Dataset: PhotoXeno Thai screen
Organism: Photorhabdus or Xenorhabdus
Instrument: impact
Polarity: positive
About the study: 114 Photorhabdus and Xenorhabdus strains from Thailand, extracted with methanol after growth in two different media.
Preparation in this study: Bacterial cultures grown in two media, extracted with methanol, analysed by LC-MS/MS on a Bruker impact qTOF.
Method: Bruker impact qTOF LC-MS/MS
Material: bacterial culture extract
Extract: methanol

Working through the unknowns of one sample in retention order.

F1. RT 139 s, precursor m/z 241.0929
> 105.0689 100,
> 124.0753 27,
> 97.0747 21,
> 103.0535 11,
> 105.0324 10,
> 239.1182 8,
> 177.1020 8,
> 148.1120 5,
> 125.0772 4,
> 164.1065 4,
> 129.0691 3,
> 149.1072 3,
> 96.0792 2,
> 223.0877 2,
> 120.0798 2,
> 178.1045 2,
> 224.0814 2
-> Ion formula probably C12H14N2NaO2+. Another ion of the same compound would help confirm this.

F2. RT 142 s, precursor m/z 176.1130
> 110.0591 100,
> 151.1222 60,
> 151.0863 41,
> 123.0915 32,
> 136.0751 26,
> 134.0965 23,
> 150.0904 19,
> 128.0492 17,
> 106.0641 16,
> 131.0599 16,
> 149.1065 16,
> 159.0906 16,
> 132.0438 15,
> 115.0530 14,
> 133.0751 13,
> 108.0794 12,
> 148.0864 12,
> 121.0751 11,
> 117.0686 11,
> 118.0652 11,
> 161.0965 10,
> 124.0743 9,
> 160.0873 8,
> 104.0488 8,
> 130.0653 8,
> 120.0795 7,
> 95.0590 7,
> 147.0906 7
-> Formula: undetermined. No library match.

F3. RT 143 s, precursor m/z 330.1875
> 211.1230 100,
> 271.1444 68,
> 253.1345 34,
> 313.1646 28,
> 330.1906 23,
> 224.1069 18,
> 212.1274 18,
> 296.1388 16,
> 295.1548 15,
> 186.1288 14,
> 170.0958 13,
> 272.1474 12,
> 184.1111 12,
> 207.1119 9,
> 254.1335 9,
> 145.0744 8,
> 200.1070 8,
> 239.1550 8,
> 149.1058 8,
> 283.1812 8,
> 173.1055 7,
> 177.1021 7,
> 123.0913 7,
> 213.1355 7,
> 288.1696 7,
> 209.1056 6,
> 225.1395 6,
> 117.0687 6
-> Formula: undetermined. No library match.

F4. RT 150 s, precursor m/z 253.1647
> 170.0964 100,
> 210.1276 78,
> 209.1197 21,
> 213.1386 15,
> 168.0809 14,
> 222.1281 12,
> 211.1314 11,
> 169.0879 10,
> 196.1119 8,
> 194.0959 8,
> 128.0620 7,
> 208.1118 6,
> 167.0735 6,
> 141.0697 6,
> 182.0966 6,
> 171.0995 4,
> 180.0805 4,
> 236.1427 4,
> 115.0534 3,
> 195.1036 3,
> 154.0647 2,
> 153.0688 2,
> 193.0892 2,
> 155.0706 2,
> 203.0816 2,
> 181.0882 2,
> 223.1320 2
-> Fragments: 213.1386 C14H17N2+, 210.1276 C15H16N+, 170.0964 C12H12N+. C17H21N2+; most likely C17H20N2 as [M+H]+. No structure assigned.

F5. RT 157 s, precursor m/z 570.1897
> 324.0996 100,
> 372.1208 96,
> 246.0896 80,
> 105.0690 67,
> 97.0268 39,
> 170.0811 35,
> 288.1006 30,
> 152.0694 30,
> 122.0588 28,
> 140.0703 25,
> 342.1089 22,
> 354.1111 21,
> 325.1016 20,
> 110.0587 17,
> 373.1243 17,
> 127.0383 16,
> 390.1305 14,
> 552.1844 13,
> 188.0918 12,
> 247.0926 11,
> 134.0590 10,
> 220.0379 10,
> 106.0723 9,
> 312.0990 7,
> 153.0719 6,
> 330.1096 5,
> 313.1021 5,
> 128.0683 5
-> Losses from the precursor: H2O to 552.1844, C6H12O6 to 390.1305, C12H20O10 to 246.0896. Candidate ion formulas, none certain: C36H28NO6+ (97% of fragment height). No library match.

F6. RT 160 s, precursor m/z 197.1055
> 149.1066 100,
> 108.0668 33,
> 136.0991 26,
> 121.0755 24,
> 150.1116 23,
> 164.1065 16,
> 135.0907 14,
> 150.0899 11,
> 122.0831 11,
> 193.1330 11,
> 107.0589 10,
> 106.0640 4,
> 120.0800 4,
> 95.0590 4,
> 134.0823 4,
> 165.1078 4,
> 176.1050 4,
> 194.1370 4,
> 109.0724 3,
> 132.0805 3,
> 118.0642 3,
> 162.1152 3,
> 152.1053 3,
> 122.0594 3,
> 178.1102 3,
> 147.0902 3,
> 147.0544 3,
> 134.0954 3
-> Candidate ion formulas, none certain: C13H13N2+ (67% of fragment height). Top candidate: [M+H]+ of C13H12N2. Under C13H13N2+: main product ions: 121.0755 C7H9N2+, 107.0589 C6H7N2+, 106.0640 C7H8N+. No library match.

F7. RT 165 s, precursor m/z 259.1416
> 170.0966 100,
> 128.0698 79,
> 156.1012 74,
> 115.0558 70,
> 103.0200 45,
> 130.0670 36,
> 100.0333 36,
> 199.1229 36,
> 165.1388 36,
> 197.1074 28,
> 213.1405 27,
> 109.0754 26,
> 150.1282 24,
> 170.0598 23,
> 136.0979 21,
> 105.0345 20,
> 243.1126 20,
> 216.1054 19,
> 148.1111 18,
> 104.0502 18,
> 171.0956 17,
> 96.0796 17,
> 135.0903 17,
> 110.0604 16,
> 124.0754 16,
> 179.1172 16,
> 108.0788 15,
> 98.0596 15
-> Losses from the precursor: C2H4O2 to 199.1229. By mass alone: 165.1388 C10H17N2+, 150.1282 C10H16N+. Candidate ion formulas, none certain: C15H19N2O2+ (69% of fragment height). Top candidate: [M+H]+ of C15H18N2O2. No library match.

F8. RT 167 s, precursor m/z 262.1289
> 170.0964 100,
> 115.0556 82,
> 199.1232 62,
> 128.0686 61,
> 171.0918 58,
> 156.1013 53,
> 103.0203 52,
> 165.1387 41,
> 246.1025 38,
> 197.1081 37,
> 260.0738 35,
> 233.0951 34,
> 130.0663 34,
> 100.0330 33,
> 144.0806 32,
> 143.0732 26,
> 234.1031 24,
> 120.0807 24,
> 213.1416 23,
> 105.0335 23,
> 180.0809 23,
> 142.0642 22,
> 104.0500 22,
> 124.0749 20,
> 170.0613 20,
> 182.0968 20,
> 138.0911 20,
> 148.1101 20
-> By mass alone: 165.1387 C10H17N2+. Formula: undetermined. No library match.

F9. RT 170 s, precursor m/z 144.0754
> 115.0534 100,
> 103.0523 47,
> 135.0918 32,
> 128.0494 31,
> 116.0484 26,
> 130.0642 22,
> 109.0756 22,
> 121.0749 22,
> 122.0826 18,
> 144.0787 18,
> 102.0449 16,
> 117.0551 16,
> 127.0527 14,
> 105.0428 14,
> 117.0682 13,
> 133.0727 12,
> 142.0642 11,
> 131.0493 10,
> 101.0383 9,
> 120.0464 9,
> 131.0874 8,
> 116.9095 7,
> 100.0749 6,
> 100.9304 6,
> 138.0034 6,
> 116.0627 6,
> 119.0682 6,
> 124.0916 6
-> Ion formula probably C5H10N3O2+. Some main peaks are unassigned, so the spectrum may be mixed.

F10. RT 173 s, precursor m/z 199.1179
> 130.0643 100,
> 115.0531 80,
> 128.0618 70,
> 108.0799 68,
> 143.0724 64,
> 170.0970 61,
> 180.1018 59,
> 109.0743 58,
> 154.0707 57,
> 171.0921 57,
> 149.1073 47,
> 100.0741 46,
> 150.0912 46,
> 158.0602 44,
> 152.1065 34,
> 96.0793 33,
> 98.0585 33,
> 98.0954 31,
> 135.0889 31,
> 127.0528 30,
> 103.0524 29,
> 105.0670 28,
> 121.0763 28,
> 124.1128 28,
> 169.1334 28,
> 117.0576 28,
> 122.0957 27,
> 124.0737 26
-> By mass alone: 98.0954 C6H12N+. Formula: undetermined. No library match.

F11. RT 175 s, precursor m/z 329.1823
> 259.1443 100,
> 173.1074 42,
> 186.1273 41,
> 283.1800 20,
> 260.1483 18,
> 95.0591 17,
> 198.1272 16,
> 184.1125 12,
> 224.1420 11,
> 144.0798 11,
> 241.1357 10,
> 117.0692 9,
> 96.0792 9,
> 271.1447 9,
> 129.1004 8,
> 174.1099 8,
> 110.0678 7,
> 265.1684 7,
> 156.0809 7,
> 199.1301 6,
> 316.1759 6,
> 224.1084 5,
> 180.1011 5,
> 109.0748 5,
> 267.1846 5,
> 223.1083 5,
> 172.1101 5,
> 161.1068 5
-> Losses from the precursor: CH2O2 to 283.1800. Candidate ion formulas, none certain: C19H25N2O3+ (92% of fragment height). Top candidate: [M+H]+ of C19H24N2O3. Under C19H25N2O3+: fragments: 283.1800 C18H23N2O+, 259.1443 C15H19N2O2+, 186.1273 C13H16N+, 173.1074 C11H13N2+. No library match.

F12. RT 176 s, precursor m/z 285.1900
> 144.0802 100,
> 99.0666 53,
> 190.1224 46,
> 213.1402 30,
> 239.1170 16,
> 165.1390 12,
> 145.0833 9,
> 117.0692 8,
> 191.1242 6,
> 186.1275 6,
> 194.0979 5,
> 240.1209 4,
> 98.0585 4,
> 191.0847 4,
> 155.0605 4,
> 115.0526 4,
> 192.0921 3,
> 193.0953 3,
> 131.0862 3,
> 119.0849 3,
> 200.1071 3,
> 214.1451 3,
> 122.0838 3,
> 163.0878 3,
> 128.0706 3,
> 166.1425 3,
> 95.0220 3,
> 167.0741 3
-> By mass alone: 165.1390 C10H17N2+. Candidate ion formulas, none certain: C13H25N4O3+ (73% of fragment height). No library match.

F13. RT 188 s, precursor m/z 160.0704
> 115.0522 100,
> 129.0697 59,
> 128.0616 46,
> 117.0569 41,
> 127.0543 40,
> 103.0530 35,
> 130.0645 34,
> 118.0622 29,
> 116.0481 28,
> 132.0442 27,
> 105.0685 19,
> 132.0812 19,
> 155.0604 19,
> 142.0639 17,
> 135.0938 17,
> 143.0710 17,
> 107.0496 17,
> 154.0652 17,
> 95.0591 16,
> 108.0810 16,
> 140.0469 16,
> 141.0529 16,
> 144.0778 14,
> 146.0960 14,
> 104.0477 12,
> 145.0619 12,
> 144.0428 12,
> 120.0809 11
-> Formula: undetermined. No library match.

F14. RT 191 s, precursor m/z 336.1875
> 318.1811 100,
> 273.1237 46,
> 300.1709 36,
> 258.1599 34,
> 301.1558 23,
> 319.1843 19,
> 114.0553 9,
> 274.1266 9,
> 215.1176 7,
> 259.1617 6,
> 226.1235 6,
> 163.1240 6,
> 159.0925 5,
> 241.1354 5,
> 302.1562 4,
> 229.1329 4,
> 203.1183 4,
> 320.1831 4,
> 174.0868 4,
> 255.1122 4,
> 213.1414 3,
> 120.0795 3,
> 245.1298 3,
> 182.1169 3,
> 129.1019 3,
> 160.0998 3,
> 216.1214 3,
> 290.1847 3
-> By mass alone: 114.0553 C5H8NO2+. Candidate ion formulas, none certain: C17H26N3O4+ (88% of fragment height). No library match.

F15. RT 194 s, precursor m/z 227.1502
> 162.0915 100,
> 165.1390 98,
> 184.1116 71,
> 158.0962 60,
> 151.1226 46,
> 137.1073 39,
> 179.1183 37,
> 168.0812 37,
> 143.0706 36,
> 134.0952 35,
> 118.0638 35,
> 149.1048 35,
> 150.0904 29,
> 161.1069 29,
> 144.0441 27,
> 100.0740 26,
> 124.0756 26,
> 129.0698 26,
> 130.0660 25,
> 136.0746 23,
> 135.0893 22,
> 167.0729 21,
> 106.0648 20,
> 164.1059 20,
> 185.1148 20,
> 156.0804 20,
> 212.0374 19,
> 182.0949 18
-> Losses from the precursor: C6H6 to 149.1048. By mass alone: 165.1390 C10H17N2+, 151.1226 C9H15N2+, 137.1073 C8H13N2+. Formula: undetermined. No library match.

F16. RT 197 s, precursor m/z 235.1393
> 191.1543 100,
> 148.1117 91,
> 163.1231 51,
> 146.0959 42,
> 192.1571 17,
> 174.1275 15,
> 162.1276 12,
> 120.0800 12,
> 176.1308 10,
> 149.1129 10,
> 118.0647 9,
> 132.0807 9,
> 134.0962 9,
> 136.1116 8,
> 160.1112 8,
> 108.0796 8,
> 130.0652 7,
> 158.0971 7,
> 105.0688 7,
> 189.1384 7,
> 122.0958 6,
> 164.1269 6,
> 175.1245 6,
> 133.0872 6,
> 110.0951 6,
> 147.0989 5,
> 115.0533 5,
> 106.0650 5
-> Fragment formulas: 191.1543 C12H19N2+, 163.1231 C10H15N2+, 148.1117 C10H14N+, 146.0959 C10H12N+. C13H19N2O2+; most likely C13H18N2O2 as [M+H]+. No structure assigned.

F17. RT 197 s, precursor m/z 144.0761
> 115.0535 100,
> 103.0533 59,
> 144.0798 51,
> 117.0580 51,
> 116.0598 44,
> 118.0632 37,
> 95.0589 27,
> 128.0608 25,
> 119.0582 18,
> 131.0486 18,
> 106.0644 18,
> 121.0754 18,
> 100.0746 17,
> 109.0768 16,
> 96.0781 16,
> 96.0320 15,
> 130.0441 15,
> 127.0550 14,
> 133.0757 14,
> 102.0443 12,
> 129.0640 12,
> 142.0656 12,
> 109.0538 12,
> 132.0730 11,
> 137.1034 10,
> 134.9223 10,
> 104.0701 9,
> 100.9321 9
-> Formula: undetermined. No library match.

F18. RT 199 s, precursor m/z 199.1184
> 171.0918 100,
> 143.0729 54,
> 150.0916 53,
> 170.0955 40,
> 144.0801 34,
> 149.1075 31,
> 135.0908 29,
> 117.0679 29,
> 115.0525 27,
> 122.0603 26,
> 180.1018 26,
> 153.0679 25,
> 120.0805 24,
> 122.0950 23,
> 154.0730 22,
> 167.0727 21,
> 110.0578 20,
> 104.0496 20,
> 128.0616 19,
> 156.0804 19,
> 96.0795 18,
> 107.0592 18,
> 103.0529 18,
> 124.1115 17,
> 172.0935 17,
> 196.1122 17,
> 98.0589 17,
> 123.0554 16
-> Formula: undetermined. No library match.

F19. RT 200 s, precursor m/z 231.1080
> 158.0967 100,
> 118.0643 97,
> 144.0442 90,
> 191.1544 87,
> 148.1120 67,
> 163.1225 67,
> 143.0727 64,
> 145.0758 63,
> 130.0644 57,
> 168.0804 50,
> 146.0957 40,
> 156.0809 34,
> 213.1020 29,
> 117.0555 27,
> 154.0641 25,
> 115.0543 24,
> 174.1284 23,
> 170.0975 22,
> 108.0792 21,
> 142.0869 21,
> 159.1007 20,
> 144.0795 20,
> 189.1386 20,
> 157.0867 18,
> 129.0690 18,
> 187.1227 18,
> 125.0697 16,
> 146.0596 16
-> Fragments: 158.0967 C11H12N+, 144.0442 C9H6NO+, 118.0643 C8H8N+. C13H15N2O2+; most likely C13H14N2O2 as [M+H]+. No structure assigned.
